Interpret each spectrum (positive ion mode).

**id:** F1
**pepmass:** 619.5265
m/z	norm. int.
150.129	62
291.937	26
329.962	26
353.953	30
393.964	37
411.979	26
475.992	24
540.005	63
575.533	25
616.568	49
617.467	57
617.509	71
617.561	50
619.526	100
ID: Precursor loses CO2 to 575.533. Low-mass fragments fit 150.129 C10H16N+. Retention time: 14.0 min.

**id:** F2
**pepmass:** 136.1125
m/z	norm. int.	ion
92.055	2
92.121	2
93.104	2
96.077	2
103.056	2
106.064	4	C7H8N+
108.082	2	C7H10N+
117.059	2
120.080	7	C8H10N+
121.089	29
122.093	7
123.095	2
134.096	14
136.112	100	precursor
ID: Composition C9H14N+; not identified further. Class: Pyridines and derivatives. This scan alone may not settle the call. Estimated probability 0.98. Retention time: 13.7 min.

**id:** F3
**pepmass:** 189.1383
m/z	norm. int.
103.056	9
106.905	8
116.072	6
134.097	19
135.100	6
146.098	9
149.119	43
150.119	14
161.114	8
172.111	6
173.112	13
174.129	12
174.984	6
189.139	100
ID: Ion formula probably C12H17N2+. This scan alone may not settle the call. Retention time: 14.4 min.

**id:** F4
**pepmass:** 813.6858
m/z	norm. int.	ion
135.102	8	C6H15O3+
146.982	14	C4H4O4P+
150.129	30	C10H16N+
184.073	100
185.076	11
492.565	12
661.463	24
662.467	12
748.542	8
749.516	9
810.596	9
811.607	13
811.668	8
813.686	29	precursor
ID: Likely the lipid SM 42:2;O2 (C47H93N2O6P, [M+H]+). Estimated probability 0.74. Retention time: 14.5 min.

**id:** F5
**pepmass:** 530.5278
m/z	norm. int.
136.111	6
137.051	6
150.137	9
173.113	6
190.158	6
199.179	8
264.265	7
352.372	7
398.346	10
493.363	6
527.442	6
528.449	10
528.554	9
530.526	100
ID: Ion formula probably C34H69NNaO+. This ion alone may not settle the call. Retention time: 13.7 min.

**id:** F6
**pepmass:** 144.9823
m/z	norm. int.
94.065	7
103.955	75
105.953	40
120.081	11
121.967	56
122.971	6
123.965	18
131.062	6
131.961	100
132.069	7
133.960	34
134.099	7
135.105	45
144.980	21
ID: Likely inorganic or metal-containing ion. Estimated probability 0.80. Retention time: 14.5 min.

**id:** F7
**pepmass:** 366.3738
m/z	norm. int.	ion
102.089	3
115.097	3
158.965	3
160.968	3
172.166	2
199.964	3
267.295	3
276.983	3
284.294	74	C18H38NO+
284.828	2
285.298	18
286.297	7
287.305	3
366.371	100	precursor
ID: Ion C24H48NO+, likely [M+H]+ of C24H47NO; structure open. This scan alone may not settle the call. Estimated probability 0.75. Retention time: 13.7 min.

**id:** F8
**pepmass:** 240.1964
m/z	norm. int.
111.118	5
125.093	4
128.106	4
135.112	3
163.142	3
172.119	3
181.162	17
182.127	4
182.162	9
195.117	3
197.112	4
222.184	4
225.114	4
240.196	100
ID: Ion formula probably C14H26NO2+. This scan alone may not settle the call. Retention time: 14.1 min.

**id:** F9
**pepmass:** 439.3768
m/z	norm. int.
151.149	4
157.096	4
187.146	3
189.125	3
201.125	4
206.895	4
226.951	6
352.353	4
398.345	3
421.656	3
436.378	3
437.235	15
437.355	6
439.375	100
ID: Low-mass fragments fit 151.149 C11H19+. Retention time: 13.8 min.

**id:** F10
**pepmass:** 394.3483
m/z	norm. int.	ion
117.071	1	C9H9+
134.096	17	C9H12N+
135.098	4
148.121	1
158.964	1
173.086	1
229.196	1	C17H25+
251.168	2
281.212	1
322.252	6	C23H32N+
323.259	6
336.264	1	C24H34N+
355.250	1
394.347	100	precursor
ID: [M+H]+ of C28H43N; best candidate, uncertain: DODPA, CC(C)(C)CC(C)(C)c1ccc(Nc2ccc(C(C)(C)CC(C)(C)C)cc2)cc1. Class: Benzene and substituted derivatives. Estimated probability 0.67. Retention time: 13.9 min.
Ranked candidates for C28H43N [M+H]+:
- DODPA, CC(C)(C)CC(C)(C)c1ccc(Nc2ccc(C(C)(C)CC(C)(C)C)cc2)cc1: 67%
- CCCCCC(C)(C)c1ccc(Nc2ccc(C(C)(C)CCCCC)cc2)cc1: 12%
- CCC(C)(C)C(C)(C)c1ccc(Nc2ccc(C(C)(C)C(C)(C)CC)cc2)cc1: 4%
- something else: 17%

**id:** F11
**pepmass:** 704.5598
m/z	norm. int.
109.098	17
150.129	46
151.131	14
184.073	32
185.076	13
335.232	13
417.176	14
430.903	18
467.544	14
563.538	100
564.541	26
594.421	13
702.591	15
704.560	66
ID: Ion formula probably C39H79NO7P+. Retention time: 13.6 min.

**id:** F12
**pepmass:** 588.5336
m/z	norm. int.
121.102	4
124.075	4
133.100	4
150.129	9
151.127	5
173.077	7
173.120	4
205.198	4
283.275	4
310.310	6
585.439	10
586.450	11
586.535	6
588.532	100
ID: Ion formula probably C36H71NNaO3+. This ion alone may not settle the call. Retention time: 13.7 min.

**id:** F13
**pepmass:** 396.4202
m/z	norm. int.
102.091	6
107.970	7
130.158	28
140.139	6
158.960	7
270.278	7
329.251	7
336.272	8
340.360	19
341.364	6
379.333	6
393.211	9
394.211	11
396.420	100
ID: Ion formula probably C26H54NO+. This scan alone may not settle the call. Retention time: 13.4 min.

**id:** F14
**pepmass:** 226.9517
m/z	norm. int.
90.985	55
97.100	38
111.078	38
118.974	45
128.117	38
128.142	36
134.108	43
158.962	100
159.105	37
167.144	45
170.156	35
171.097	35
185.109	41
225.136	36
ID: Not annotated. Retention time: 14.1 min.

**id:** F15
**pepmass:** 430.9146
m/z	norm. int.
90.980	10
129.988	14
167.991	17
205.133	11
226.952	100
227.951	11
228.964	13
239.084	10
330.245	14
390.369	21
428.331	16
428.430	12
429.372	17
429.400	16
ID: Likely inorganic or metal-containing ion. This scan alone may not settle the call. Estimated probability 0.68. Retention time: 14.2 min.

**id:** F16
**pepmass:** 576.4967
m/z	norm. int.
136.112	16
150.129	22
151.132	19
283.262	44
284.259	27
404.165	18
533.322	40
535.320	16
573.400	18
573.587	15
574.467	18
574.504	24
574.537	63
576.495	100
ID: Ion formula probably C34H67NNaO4+. This ion alone may not settle the call. Some main peaks are unassigned, so the spectrum may be mixed. Retention time: 14.0 min.

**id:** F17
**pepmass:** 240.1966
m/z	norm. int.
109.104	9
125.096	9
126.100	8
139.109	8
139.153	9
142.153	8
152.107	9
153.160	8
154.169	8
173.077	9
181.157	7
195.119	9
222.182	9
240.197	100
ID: Ion formula probably C14H26NO2+. This scan alone may not settle the call. Retention time: 13.5 min.

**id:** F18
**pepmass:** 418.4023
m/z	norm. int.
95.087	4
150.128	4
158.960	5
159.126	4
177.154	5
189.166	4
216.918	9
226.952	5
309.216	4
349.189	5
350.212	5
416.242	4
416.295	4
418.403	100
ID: Ion formula probably C26H53NNaO+. This ion alone may not settle the call. Retention time: 13.4 min.

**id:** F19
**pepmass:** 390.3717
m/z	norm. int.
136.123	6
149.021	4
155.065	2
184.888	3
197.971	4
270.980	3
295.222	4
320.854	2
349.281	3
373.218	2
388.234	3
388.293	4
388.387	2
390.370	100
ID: Ion formula probably C24H49NNaO+. This ion alone may not settle the call. Retention time: 14.2 min.

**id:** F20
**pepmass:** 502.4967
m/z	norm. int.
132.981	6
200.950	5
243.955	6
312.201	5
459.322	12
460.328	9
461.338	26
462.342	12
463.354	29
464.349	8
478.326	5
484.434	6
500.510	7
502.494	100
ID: Ion formula probably C32H65NNaO+. This ion alone may not settle the call. Retention time: 13.5 min.

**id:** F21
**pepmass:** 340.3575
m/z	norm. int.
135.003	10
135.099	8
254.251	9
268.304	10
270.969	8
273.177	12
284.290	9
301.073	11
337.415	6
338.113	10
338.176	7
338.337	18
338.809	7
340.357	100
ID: Composition C22H46NO+; not identified further. This scan alone may not settle the call. Retention time: 13.5 min.

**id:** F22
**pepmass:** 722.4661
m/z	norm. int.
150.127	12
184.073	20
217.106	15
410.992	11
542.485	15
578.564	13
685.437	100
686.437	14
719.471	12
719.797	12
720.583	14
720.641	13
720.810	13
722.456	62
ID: Precursor loses 2 H2O to 686.437. Formula candidates: C43H64NO8+ (score 0.09, explains 55%). Retention time: 13.4 min.

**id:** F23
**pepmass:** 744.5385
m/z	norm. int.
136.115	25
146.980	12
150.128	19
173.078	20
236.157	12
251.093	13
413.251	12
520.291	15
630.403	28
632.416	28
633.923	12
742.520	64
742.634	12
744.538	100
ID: Not annotated. Retention time: 14.3 min.

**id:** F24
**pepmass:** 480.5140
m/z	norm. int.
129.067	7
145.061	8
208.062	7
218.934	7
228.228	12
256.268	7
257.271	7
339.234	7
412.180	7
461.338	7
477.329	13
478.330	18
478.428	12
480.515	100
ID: Ion formula probably C32H66NO+. This scan alone may not settle the call. Retention time: 13.4 min.

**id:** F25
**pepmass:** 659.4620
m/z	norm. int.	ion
150.127	29	C10H16N+
217.102	16
269.150	19
307.204	10
333.145	10
334.128	13
353.209	21
357.251	11
381.270	12
487.314	18	C26H44N2NaO5+
547.338	12	C28H48N2NaO7+
599.434	12	C34H60N2NaO5+
657.622	9
659.459	100	precursor
ID: Ion formula probably C36H64N2NaO7+. This spectrum alone may not be enough to confirm it. Estimated probability 0.60. Retention time: 13.4 min.

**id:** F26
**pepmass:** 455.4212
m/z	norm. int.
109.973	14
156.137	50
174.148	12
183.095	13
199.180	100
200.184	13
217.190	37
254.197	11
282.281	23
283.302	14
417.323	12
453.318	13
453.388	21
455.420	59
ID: Formula candidates: C27H55N2O3+ (score 0.22, explains 58%). Retention time: 13.8 min.

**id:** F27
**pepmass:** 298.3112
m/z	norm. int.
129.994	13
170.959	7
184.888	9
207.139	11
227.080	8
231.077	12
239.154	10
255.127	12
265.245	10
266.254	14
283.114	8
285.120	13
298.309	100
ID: Ion formula probably C19H40NO+. Retention time: 13.5 min.

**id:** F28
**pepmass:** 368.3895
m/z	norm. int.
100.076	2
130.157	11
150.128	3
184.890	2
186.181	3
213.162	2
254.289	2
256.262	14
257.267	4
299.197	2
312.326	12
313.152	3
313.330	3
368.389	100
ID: Ion formula probably C24H50NO+. Retention time: 14.2 min.

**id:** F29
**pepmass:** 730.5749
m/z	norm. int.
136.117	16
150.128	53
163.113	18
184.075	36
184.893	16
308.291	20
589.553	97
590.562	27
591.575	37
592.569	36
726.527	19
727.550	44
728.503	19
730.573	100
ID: Ion formula probably C41H81NO7P+. Retention time: 13.6 min.

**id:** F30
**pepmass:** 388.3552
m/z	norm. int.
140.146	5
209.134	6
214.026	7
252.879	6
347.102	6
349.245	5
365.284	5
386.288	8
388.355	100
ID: Composition C24H47NNaO+; not identified further. This ion alone may not settle the call. Retention time: 13.7 min.

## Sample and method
Source given for the study: mixed oral bacterial isolates
MS platform: maXis
Run details: material: biofilm extract
Study: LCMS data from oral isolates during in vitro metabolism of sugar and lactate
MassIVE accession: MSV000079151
